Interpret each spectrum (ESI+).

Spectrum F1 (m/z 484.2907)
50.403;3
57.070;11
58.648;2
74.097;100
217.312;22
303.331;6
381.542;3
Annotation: Ion formula probably C25H42NO8+. This scan alone may not settle the call. tR 457 s.
Peaks: 57.070 = C4H9+ | 74.097 = C4H12N+

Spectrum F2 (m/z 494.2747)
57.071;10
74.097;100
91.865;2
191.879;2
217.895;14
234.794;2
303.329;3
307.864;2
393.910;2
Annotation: Ion formula probably C26H40NO8+. This scan alone may not settle the call. tR 459 s.
Peaks: 57.071 = C4H9+ | 74.097 = C4H12N+

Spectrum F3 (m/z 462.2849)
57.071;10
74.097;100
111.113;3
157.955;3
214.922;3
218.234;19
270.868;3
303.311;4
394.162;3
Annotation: Ion formula probably C26H40NO6+. This scan alone may not settle the call. tR 459 s.
Peaks: 57.071 = C4H9+ | 74.097 = C4H12N+

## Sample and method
Source given for the study: environmental samples
Mass spectrometer: Q Exactive
Study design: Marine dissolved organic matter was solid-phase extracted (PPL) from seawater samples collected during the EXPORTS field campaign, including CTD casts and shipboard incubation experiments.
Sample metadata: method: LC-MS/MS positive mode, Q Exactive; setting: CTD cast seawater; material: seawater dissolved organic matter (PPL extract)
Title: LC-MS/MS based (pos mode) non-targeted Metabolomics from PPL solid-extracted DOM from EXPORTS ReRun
Keywords: dom, EXPORTS, Marine Metabolomics
